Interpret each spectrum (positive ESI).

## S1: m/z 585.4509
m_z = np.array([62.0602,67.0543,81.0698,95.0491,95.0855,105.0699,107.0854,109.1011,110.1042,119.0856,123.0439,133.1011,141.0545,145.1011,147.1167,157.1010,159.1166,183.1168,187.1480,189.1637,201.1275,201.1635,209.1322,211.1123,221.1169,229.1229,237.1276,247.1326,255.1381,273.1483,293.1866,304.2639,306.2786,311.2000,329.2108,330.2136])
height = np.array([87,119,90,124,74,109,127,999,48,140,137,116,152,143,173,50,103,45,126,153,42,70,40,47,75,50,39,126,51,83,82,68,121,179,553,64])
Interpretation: Likely formula C37H60O5 ([M+H]+, ion C37H61O5+). Confidence 0.77. tR 631 s.
Assigned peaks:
- m/z 329.2108 C21H29O3+
- m/z 311.2000 C21H27O2+
- m/z 273.1483 C17H21O3+
- m/z 255.1381 C17H19O2+
- m/z 247.1326 C15H19O3+
- m/z 229.1229 C15H17O2+
- m/z 221.1169 C13H17O3+
- m/z 211.1123 C15H15O+
- m/z 209.1322 C16H17+
- m/z 201.1635 C15H21+
- m/z 201.1275 C14H17O+
- m/z 189.1637 C14H21+
- m/z 187.1480 C14H19+
- m/z 183.1168 C14H15+
- m/z 159.1166 C12H15+
- m/z 157.1010 C12H13+
- m/z 147.1167 C11H15+
- m/z 145.1011 C11H13+
- m/z 141.0545 C7H9O3+
- m/z 133.1011 C10H13+
- m/z 123.0439 C7H7O2+
- m/z 119.0856 C9H11+
- m/z 109.1011 C8H13+
- m/z 107.0854 C8H11+
- m/z 105.0699 C8H9+
- m/z 95.0855 C7H11+
- m/z 95.0491 C6H7O+
- m/z 81.0698 C6H9+
- m/z 67.0543 C5H7+

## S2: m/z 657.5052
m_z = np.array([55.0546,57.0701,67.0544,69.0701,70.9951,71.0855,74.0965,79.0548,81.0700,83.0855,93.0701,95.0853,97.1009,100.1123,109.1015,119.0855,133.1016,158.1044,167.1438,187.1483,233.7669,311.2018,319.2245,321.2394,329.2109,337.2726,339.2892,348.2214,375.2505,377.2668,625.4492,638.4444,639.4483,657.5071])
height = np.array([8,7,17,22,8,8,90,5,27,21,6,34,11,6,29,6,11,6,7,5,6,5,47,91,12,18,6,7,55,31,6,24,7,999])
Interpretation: Tentative composition C39H70NaO6+. tR 632 s.
Assigned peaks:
- m/z 657.5071 C39H70NaO6+ (precursor)
- m/z 377.2668 C21H38NaO4+
- m/z 375.2505 C21H36NaO4+
- m/z 339.2892 C21H39O3+
- m/z 337.2726 C21H37O3+
- m/z 329.2109 C21H29O3+
- m/z 321.2394 C18H34NaO3+
- m/z 319.2245 C18H32NaO3+
- m/z 187.1483 C14H19+
- m/z 167.1438 C11H19O+
- m/z 133.1016 C10H13+
- m/z 119.0855 C9H11+
- m/z 109.1015 C8H13+
- m/z 97.1009 C7H13+
- m/z 95.0853 C7H11+
- m/z 93.0701 C7H9+
- m/z 83.0855 C6H11+
- m/z 81.0700 C6H9+
- m/z 79.0548 C6H7+
- m/z 71.0855 C5H11+
- m/z 69.0701 C5H9+
- m/z 67.0544 C5H7+
- m/z 57.0701 C4H9+
- m/z 55.0546 C4H7+

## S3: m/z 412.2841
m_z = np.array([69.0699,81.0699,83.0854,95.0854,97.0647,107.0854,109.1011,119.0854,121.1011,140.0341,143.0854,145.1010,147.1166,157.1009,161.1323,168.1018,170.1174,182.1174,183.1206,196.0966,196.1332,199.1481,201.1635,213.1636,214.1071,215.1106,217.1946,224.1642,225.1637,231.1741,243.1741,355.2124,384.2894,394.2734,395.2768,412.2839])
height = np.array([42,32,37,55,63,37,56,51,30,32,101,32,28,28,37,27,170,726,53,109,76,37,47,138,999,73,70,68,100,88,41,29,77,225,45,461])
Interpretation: Ion formula C26H38NO3+; adduct and structure open. Likely class: Prenol lipids. Confidence 0.99. tR 631 s.
Assigned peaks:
- m/z 412.2839 C26H38NO3+ (precursor)
- m/z 394.2734 C26H36NO2+ (loss of H2O)
- m/z 384.2894 C25H38NO2+ (loss of CO)
- m/z 243.1741 C17H23O+ (loss of C9H15NO2)
- m/z 231.1741 C16H23O+ (loss of C10H15NO2)
- m/z 225.1637 C17H21+ (loss of C9H17NO3)
- m/z 224.1642 C13H22NO2+ (loss of C13H16O)
- m/z 217.1946 C16H25+ (loss of C10H13NO3)
- m/z 213.1636 C16H21+ (loss of C10H17NO3)
- m/z 201.1635 C15H21+
- m/z 196.1332 C11H18NO2+
- m/z 196.0966 C10H14NO3+
- m/z 182.1174 C10H16NO2+
- m/z 170.1174 C9H16NO2+
- m/z 143.0854 C11H11+
- m/z 119.0854 C9H11+
- m/z 109.1011 C8H13+
- m/z 97.0647 C6H9O+
- m/z 95.0854 C7H11+
- m/z 69.0699 C5H9+

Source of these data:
Organism: Alternaria
Mass spectrometer: Q Exactive
Time: 3 weeks
Method: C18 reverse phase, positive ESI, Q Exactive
Material: fungal culture extract
Extract: ethyl acetate
Study: Chemical and Genetic Fungal Diversity
